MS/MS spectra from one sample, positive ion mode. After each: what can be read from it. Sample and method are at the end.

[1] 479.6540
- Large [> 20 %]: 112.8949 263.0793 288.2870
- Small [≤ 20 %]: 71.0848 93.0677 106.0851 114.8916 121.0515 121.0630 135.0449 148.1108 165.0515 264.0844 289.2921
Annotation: Unassigned. Retention 10.3 min.

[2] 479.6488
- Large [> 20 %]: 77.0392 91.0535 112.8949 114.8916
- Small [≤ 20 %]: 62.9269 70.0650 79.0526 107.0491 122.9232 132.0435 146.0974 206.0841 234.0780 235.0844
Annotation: Small ions: 107.0491 C7H7O+, 70.0650 C4H8N+. Retention 10.3 min.

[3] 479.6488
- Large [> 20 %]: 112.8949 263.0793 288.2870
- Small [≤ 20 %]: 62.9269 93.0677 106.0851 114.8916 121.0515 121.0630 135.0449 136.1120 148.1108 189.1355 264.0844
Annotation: Small ions: 136.1120 C9H14N+. Retention 10.3 min.

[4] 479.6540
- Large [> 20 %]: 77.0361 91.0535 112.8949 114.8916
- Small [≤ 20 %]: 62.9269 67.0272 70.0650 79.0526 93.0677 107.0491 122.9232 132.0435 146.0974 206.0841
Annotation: Small ions: 107.0491 C7H7O+, 70.0650 C4H8N+. Retention 10.3 min.

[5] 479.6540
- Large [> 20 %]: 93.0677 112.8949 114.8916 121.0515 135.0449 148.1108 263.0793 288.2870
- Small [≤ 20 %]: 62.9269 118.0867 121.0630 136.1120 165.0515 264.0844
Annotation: Small ions: 136.1120 C9H14N+, 118.0867 C5H12NO2+. Retention 10.3 min.

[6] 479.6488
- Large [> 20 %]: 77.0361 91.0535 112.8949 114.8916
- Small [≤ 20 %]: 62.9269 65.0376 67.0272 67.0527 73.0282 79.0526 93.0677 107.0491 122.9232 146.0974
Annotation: Small ions: 107.0491 C7H7O+, 73.0282 C3H5O2+. Retention 10.3 min.

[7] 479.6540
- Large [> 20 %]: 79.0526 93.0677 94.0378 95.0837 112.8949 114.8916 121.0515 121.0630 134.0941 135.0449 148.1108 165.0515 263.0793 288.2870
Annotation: No annotation. Retention 10.3 min.

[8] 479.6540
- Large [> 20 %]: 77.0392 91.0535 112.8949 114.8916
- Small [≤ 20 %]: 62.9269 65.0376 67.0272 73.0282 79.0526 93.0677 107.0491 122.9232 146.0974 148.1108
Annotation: Small ions: 107.0491 C7H7O+, 73.0282 C3H5O2+. Retention 10.3 min.

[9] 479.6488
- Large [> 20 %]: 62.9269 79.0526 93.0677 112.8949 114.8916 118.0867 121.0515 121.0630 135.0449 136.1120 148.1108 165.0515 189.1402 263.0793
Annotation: Small ions: 136.1120 C9H14N+, 118.0867 C5H12NO2+. Retention 10.3 min.

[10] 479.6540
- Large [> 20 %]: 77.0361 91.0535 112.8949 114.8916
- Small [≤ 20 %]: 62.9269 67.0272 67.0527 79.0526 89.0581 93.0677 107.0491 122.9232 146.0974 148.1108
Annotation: Small ions: 107.0491 C7H7O+. Retention 10.3 min.

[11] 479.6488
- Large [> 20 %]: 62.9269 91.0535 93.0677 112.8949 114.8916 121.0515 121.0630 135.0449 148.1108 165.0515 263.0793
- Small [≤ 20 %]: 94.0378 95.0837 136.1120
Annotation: Small ions: 136.1120 C9H14N+. Retention 10.3 min.

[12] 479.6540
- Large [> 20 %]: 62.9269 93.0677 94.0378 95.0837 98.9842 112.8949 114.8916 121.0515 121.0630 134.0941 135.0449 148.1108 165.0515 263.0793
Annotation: No annotation. Retention 10.3 min.

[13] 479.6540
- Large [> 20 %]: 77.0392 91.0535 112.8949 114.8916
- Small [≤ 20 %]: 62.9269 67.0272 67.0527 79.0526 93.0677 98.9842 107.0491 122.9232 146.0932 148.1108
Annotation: Small ions: 107.0491 C7H7O+. Retention 10.4 min.

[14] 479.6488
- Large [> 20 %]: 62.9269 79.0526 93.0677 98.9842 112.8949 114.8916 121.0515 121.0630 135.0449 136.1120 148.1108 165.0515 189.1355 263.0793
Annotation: Small ions: 136.1120 C9H14N+. Retention 10.4 min.

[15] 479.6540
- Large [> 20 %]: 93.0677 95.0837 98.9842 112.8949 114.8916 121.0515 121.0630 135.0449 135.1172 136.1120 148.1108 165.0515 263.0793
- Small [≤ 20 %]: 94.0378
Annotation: Small ions: 136.1120 C9H14N+, 135.1172 C10H15+. Retention 10.4 min.

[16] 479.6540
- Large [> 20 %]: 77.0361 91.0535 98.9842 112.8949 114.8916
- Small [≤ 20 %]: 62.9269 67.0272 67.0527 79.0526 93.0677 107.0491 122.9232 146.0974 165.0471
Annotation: Small ions: 107.0491 C7H7O+. Retention 10.4 min.

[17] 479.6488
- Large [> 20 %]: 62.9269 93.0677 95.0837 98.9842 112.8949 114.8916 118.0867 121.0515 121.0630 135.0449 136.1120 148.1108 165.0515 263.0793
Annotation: Small ions: 136.1120 C9H14N+, 118.0867 C5H12NO2+. Retention 10.4 min.

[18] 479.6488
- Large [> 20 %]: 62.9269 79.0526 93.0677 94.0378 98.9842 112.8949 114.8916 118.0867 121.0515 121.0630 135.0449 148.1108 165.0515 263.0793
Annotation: Small ions: 118.0867 C5H12NO2+. Retention 10.4 min.

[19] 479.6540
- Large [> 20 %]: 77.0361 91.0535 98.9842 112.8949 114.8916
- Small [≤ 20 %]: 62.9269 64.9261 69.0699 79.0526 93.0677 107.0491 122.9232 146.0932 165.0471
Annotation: Small ions: 107.0491 C7H7O+, 69.0699 C5H9+. Retention 10.4 min.

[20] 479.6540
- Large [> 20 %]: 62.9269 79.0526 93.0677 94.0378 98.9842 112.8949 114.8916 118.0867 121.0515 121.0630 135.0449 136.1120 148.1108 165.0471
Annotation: Small ions: 136.1120 C9H14N+, 118.0867 C5H12NO2+. Retention 10.4 min.

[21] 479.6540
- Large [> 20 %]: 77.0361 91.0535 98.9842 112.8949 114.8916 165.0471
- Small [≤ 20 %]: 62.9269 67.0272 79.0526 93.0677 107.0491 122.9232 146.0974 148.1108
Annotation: Small ions: 107.0491 C7H7O+. Retention 10.4 min.

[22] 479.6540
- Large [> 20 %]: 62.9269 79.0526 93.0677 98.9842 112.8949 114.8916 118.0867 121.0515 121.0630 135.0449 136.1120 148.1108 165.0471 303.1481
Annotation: Small ions: 136.1120 C9H14N+, 118.0867 C5H12NO2+. Retention 10.4 min.

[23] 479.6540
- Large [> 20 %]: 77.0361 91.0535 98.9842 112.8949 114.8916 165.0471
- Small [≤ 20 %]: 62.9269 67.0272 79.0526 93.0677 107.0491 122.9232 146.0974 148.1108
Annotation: Small ions: 107.0491 C7H7O+. Retention 10.4 min.

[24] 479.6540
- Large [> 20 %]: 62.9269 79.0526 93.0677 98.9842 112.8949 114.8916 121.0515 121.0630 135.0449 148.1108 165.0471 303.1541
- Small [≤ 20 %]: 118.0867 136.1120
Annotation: Small ions: 136.1120 C9H14N+, 118.0867 C5H12NO2+. Retention 10.4 min.

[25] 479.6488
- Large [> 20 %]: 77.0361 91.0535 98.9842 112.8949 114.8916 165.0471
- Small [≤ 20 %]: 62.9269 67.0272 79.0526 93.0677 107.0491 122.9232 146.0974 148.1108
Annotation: Small ions: 107.0491 C7H7O+. Retention 10.4 min.

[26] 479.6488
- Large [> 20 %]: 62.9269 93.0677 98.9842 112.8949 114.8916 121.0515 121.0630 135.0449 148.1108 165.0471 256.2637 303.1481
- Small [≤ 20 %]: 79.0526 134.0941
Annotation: Unknown. Retention 10.4 min.

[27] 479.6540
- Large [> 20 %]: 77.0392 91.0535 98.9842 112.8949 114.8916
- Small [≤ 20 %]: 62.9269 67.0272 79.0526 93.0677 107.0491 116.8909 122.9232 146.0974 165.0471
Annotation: Small ions: 107.0491 C7H7O+. Retention 10.4 min.

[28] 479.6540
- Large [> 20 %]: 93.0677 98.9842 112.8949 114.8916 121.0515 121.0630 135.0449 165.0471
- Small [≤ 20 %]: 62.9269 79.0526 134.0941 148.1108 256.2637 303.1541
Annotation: Unknown. Retention 10.4 min.

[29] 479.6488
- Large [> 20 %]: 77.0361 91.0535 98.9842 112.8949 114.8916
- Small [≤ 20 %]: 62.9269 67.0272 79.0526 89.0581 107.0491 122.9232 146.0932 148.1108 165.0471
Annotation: Small ions: 107.0491 C7H7O+. Retention 10.4 min.

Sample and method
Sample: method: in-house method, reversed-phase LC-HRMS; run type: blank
